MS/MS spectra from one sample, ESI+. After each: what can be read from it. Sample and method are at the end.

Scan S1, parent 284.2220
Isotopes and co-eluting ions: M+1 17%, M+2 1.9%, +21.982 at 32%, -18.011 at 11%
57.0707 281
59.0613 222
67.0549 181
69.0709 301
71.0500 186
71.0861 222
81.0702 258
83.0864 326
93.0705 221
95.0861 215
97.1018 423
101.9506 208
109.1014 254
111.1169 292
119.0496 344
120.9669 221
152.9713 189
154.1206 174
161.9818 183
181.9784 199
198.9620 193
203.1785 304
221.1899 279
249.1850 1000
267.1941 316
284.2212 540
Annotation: Neutral losses: H2O + NH3 to 249.1850. Candidate ion formulas, none certain: C16H30NO3+, score 0.65. If right, neutral C16H29NO3, [M+H]+. Assuming C16H30NO3+: fragment formulas: 249.1850 C16H25O2+, 119.0496 C8H7O+, 111.1169 C8H15+, 109.1014 C8H13+, 97.1018 C7H13+, 95.0861 C7H11+, 93.0705 C7H9+, 83.0864 C6H11+, 81.0702 C6H9+, 71.0861 C5H11+, 71.0500 C4H7O+, 69.0709 C5H9+, 67.0549 C5H7+, 57.0707 C4H9+. Retention time: 672 s. CE 30.

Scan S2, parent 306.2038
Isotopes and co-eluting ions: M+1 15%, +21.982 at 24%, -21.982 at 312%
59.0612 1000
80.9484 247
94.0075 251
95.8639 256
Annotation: Ion formula C16H29NNaO3+; adduct and structure open. Another ion of the same compound would help confirm this. Some main peaks are unassigned, so the spectrum may be mixed. Retention time: 672 s. CE 30.

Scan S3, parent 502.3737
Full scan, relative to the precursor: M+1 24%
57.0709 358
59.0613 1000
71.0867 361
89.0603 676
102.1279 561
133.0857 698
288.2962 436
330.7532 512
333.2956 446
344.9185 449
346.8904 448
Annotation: Tentative composition C27H52NO7+. Retention time: 672 s. CE 30.

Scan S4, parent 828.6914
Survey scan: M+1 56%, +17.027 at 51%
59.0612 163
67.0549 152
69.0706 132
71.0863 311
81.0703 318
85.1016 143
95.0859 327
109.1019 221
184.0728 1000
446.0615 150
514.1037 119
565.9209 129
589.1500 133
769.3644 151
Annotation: Small ions: 109.1019 C8H13+, 95.0859 C7H11+, 85.1016 C6H13+, 81.0703 C6H9+, 71.0863 C5H11+, 69.0706 C5H9+, 67.0549 C5H7+, 59.0612 C2H7N2+. Retention time: 674 s. CE 30.

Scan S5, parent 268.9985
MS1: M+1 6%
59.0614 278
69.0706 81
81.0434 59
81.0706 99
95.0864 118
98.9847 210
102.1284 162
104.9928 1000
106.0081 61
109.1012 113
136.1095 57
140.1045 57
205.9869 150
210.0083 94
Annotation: Reads as salt cluster ion (C6H9O6Na4+). (p = 0.97). Retention time: 675 s. CE 30.

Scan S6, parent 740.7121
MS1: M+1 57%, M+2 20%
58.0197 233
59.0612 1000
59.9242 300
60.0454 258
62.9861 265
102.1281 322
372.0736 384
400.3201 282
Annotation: Small ions: 102.1281 C6H16N+, 59.0612 C2H7N2+. Retention time: 676 s. CE 30.

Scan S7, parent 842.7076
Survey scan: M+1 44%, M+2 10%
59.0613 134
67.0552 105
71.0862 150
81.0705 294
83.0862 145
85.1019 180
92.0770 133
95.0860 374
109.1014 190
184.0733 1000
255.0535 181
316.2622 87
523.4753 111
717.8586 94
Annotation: Small ions: 109.1014 C8H13+, 95.0860 C7H11+, 85.1019 C6H13+, 83.0862 C6H11+, 81.0705 C6H9+, 71.0862 C5H11+. Retention time: 677 s. CE 30.

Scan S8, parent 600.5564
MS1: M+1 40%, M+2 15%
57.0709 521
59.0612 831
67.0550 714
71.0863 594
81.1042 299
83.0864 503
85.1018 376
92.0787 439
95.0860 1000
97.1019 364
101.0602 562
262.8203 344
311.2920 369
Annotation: Tentative composition C36H74NO5+. Retention time: 677 s. CE 30.
Assigned peaks: 57.0709 C4H9+ | 67.0550 C5H7+ | 71.0863 C5H11+ | 83.0864 C6H11+ | 85.1018 C6H13+ | 95.0860 C7H11+ | 97.1019 C7H13+ | 101.0602 C5H9O2+

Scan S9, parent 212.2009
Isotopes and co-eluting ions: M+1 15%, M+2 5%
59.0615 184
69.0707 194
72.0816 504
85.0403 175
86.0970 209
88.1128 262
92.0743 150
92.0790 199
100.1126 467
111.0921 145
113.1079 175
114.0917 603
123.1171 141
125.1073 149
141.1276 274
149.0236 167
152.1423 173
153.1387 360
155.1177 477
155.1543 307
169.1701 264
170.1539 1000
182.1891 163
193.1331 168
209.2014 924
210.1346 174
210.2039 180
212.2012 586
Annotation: C13H26NO+; most likely C13H25NO as [M+H]+. No structure assigned. Retention time: 679 s. CE 30.

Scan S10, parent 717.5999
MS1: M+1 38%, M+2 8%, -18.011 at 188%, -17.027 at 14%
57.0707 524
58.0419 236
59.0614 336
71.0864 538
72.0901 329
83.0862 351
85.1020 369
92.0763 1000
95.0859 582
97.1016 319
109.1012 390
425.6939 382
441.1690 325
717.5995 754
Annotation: Ion formula C43H82NaO6+; adduct and structure open. Class: Glycerolipids. Another ion of the same compound would help confirm this. (p = 0.97). Retention time: 679 s. CE 30.
Assigned peaks: 57.0707 C4H9+ | 71.0864 C5H11+ | 83.0862 C6H11+ | 85.1020 C6H13+ | 95.0859 C7H11+ | 97.1016 C7H13+ | 109.1012 C8H13+ | 717.5995 C43H82NaO6+ (precursor)

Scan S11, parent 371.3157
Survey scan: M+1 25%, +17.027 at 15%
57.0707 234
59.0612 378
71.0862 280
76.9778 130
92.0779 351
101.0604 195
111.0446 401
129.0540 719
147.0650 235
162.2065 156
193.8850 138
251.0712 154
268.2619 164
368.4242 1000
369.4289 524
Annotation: Tentative composition C22H43O4+. This spectrum alone may not be enough to confirm it. Some main peaks are unassigned, so the spectrum may be mixed. Retention time: 679 s. CE 30.

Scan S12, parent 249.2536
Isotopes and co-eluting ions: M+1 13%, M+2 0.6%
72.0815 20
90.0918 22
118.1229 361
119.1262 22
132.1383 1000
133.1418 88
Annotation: Small ions: 132.1383 C7H18NO+, 118.1229 C6H16NO+. Retention time: 680 s. CE 30.

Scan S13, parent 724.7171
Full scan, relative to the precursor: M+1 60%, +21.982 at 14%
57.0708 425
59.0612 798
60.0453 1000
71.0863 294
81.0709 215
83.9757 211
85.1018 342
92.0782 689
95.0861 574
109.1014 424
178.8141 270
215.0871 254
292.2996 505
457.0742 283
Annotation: Tentative composition C46H94NO4+. A better scan would help confirm this. (p = 0.79). Retention time: 681 s. CE 30.
Assigned peaks: 57.0708 C4H9+ | 71.0863 C5H11+ | 81.0709 C6H9+ | 85.1018 C6H13+ | 95.0861 C7H11+ | 109.1014 C8H13+

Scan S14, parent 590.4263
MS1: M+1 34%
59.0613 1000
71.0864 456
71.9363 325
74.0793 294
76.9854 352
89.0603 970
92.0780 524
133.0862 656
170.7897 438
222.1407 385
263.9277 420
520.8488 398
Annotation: Tentative composition C31H60NO9+. Some main peaks are unassigned, so the spectrum may be mixed. Retention time: 681 s. CE 30.

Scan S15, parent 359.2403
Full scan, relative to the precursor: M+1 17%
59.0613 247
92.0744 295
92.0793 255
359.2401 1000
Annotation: Ion formula C17H36NaO6+; adduct and structure open. Another ion of the same compound would help confirm this. Retention time: 681 s. CE 30.

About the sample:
Species: Homo sapiens
Acquired on: Thermo Q Exactive Orbitrap
Sample: strain: mobilized peripheral blood CD34+ cells; material: cultured cells; group: mPB-CD34+; chromatography: Reversed phase; ACQUITY UPLC HSS T3 (150 x 2.1mm,1.8um)
Title: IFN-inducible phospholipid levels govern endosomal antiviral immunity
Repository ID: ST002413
